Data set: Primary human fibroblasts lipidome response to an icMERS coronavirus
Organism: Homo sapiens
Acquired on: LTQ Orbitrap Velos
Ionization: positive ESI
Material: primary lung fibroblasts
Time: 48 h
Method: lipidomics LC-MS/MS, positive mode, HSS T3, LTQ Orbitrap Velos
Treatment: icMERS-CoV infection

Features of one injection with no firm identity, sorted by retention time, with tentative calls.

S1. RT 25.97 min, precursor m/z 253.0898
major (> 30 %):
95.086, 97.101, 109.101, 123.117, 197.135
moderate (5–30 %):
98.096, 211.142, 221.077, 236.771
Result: Low-mass fragments fit 123.117 C9H15+, 109.101 C8H13+, 97.101 C7H13+, 95.086 C7H11+. No formula scored well. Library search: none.

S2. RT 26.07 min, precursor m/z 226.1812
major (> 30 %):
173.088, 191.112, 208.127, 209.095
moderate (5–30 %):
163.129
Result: The ion is C13H24NO2+. A better scan would help confirm this. Some main peaks are unassigned, so the spectrum may be mixed.

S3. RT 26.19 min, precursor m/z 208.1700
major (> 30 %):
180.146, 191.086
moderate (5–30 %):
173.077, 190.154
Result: Best ion formula, uncertain: C13H22NO+. A better scan would help confirm this. Some main peaks are unassigned, so the spectrum may be mixed.

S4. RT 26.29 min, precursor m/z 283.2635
major (> 30 %):
283.264 [C18H35O2+ precursor]
moderate (5–30 %):
95.085 [C7H11+ loss of C11H24O2], 97.101 [C7H13+ loss of C11H22O2], 107.085 [C8H11+ loss of C10H24O2], 109.101 [C8H13+ loss of C10H22O2], 111.117 [C8H15+ loss of C10H20O2], 121.101 [C9H13+ loss of C9H22O2], 123.117 [C9H15+ loss of C9H20O2], 135.117 [C10H15+ loss of C8H20O2], 149.133 [C11H17+ loss of C7H18O2], 247.243 [C18H31+ loss of 2 H2O], 248.245, 265.253 [C18H33O+ loss of H2O], 266.256
Result: Ion C18H35O2+, likely [M+H]+ of C18H34O2; structure open. Confidence 0.74.

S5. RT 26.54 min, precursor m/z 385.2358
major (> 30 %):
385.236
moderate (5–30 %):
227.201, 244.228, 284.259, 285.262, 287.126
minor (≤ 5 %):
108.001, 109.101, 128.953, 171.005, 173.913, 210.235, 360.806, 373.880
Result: Best ion formula, uncertain: C22H34NaO4+.

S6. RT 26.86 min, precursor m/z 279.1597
major (> 30 %):
149.024 [C8H5O3+ loss of C8H18O]
moderate (5–30 %):
94.868, 95.086 [C7H11+ loss of C9H12O4], 97.901, 109.101 [C8H13+ loss of C8H10O4], 118.092, 121.101 [C9H13+ loss of C7H10O4], 123.117 [C9H15+ loss of C7H8O4], 125.098, 135.115, 195.175 [C13H23O+ loss of C3O3]
Result: Ion C16H23O4+, likely [M+H]+ of C16H22O4; structure open. Confidence 0.95.
Chance of each structure for C16H22O4 [M+H]+: Dibutyl phthalate, CCCCOC(=O)c1ccccc1C(=O)OCCCC 30%; Diisobutyl phthalate, CC(C)COC(=O)c1ccccc1C(=O)OCC(C)C 7%; MEHP, CCCCC(CC)COC(=O)c1ccccc1C(=O)O 5%; none of these 58%

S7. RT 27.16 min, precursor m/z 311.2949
major (> 30 %):
311.295 [C20H39O2+ precursor]
moderate (5–30 %):
109.101 [C8H13+], 253.891
minor (≤ 5 %):
95.085 [C7H11+], 97.101 [C7H13+], 111.117 [C8H15+], 121.101 [C9H13+ loss of C11H26O2], 123.117 [C9H15+ loss of C11H24O2], 128.954, 135.044, 149.133 [C11H17+ loss of C9H22O2], 161.097, 167.143 [C11H19O+ loss of C9H20O], 293.284 [C20H37O+ loss of H2O]
Result: Best ion formula, uncertain: C20H39O2+. Confidence 0.89.

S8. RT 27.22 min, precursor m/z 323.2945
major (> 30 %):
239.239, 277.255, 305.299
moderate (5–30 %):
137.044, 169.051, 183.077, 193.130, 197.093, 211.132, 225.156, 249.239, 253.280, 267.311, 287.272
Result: The ion is C21H39O2+. A better scan would help confirm this. Some main peaks are unassigned, so the spectrum may be mixed.

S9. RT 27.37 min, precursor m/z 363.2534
major (> 30 %):
149.024 [C8H5O3+]
moderate (5–30 %):
95.086 [C7H11+], 109.101 [C8H13+], 111.117 [C8H15+], 123.117 [C9H15+]
minor (≤ 5 %):
135.117 [C10H15+], 149.135, 195.125
Result: Tentatively Diheptyl phthalate, CCCCCCCOC(=O)c1ccccc1C(=O)OCCCCCCC or a related isomer (C22H34O4, [M+H]+). Confidence 0.52.

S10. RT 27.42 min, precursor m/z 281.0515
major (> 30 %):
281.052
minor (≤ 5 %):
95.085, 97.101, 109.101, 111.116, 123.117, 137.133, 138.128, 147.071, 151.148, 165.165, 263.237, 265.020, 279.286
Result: No formula scored well. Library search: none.

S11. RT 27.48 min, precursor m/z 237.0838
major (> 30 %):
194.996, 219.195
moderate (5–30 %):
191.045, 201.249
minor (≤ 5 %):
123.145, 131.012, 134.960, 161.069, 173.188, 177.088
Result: Likely calcium adduct ion: CaC8H21O3S+. A better scan would help confirm this. Confidence 0.91.

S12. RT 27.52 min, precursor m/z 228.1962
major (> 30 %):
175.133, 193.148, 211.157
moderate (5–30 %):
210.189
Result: Best ion formula, uncertain: C13H26NO2+. A better scan would help confirm this. Some main peaks are unassigned, so the spectrum may be mixed.

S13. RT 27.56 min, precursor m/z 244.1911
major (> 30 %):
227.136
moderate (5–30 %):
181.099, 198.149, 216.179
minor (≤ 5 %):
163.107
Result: The ion is C13H26NO3+. A better scan would help confirm this. Some main peaks are unassigned, so the spectrum may be mixed.

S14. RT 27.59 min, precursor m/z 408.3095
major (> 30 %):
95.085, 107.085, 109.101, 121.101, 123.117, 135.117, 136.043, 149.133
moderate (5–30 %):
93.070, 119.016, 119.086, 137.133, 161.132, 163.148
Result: Low-mass fragments fit 163.148 C12H19+, 161.132 C12H17+, 149.133 C11H17+, 137.133 C10H17+, 135.117 C10H15+, 123.117 C9H15+, 121.101 C9H13+, 119.086 C9H11+, 109.101 C8H13+, 107.085 C8H11+, 95.085 C7H11+, 93.070 C7H9+. No formula scored well. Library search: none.

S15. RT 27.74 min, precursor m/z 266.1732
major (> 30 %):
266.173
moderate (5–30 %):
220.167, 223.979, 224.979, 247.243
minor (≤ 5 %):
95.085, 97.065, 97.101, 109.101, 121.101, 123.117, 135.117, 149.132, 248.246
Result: Best ion formula, uncertain: C13H25NNaO3+. Another ion of the same compound would help confirm this.

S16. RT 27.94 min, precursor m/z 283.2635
major (> 30 %):
283.265 [C18H35O2+ precursor]
moderate (5–30 %):
95.086 [C7H11+ loss of C11H24O2], 97.101 [C7H13+ loss of C11H22O2], 109.101 [C8H13+ loss of C10H22O2], 111.117 [C8H15+ loss of C10H20O2], 121.101 [C9H13+ loss of C9H22O2], 125.097 [C8H13O+ loss of C10H22O], 135.117 [C10H15+ loss of C8H20O2], 139.112 [C9H15O+ loss of C9H20O], 149.133 [C11H17+ loss of C7H18O2], 153.128 [C10H17O+ loss of C8H18O], 163.149, 247.242 [C18H31+ loss of 2 H2O], 265.253 [C18H33O+ loss of H2O]
Result: A weak lead: FA 18:1, C18H34O2, [M+H]+. Confidence 0.53.

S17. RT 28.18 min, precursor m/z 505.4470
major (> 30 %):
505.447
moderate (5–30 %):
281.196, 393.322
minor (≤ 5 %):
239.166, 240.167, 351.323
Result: Ranked ion formulas (unconfirmed): C29H61O6+ 0.70. Top candidate: [M+H]+ of C29H60O6. Assuming C29H61O6+: main product ions: 393.322 C21H45O6+, 281.196 C13H29O6+. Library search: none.

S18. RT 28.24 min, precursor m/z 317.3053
major (> 30 %):
93.054 [C3H9O3+], 95.086 [C7H11+], 107.086 [C8H11+], 121.101 [C9H13+ loss of C10H28O3], 135.117 [C10H15+ loss of C9H26O3], 149.060, 149.133 [C11H17+ loss of C8H24O3], 163.149 [C12H19+ loss of C7H22O3], 191.179, 299.273
moderate (5–30 %):
210.084, 223.012, 285.693
Result: A weak lead: MG O-16:0, C19H40O3, [M+H]+. Confidence 0.60.

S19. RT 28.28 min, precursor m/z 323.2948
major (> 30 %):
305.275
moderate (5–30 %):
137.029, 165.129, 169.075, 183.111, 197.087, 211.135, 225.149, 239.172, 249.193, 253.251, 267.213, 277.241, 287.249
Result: The ion is C21H39O2+. A better scan would help confirm this. Some main peaks are unassigned, so the spectrum may be mixed.

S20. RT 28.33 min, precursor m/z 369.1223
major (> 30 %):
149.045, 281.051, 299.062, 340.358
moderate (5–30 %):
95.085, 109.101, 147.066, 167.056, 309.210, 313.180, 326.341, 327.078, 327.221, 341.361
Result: Low-mass fragments fit 109.101 C8H13+, 95.085 C7H11+. No formula scored well. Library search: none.

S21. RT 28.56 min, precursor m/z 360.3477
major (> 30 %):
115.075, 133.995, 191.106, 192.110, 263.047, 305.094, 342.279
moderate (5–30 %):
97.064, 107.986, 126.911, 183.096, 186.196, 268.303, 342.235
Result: Best ion formula, uncertain: C21H46NO3+. A better scan would help confirm this.

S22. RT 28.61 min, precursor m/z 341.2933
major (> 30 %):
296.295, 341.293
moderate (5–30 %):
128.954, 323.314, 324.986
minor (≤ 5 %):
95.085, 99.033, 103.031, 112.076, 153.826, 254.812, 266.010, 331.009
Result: Low-mass fragments fit 112.076 C6H10NO+, 95.085 C7H11+. No formula scored well. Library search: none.

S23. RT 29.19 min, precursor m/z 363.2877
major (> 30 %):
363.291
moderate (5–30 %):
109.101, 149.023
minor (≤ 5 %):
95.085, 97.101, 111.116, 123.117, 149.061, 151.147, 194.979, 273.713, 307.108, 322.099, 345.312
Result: Low-mass fragments fit 123.117 C9H15+, 109.101 C8H13+, 97.101 C7H13+, 95.085 C7H11+. No formula scored well. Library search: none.

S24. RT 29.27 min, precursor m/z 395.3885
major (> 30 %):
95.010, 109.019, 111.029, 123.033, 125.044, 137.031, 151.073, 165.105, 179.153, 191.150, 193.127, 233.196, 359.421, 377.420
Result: The ion is C26H51O2+. A better scan would help confirm this. Some main peaks are unassigned, so the spectrum may be mixed.

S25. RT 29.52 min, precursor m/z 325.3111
major (> 30 %):
95.085 [C7H11+], 97.101 [C7H13+], 109.101 [C8H13+], 111.081 [C7H11O+], 111.117 [C8H15+], 123.117 [C9H15+], 135.117 [C10H15+ loss of C11H26O2], 137.133 [C10H17+ loss of C11H24O2], 149.134, 224.979, 265.990, 266.989, 297.219, 307.299 [C21H39O+ loss of H2O]
Result: Ion C21H41O2+, likely [M+H]+ of C21H40O2; structure open. Confidence 0.71.

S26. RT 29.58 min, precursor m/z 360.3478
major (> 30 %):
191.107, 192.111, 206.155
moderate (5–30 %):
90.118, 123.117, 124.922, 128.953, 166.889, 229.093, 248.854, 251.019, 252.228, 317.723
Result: Best ion formula, uncertain: C21H46NO3+. A better scan would help confirm this.

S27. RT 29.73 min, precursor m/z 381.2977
major (> 30 %):
381.299 [C21H42NaO4+ precursor]
moderate (5–30 %):
97.101 [C7H13+], 109.101 [C8H13+], 111.117 [C8H15+], 123.117 [C9H15+], 135.118, 137.133 [C10H17+], 363.327
minor (≤ 5 %):
102.017, 128.954, 151.149 [C11H19+], 254.253, 298.076, 316.314
Result: Best ion formula, uncertain: C21H42NaO4+. A better scan would help confirm this. Confidence 0.76.

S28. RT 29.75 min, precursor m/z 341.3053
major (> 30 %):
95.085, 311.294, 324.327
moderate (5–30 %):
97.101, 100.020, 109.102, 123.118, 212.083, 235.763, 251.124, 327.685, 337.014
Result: Best ion formula, uncertain: C21H41O3+.

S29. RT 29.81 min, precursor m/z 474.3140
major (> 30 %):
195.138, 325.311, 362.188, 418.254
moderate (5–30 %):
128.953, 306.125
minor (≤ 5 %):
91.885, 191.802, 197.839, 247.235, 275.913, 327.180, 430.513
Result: Ranked ion formulas (unconfirmed): C28H45NO3P+ 0.17. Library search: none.
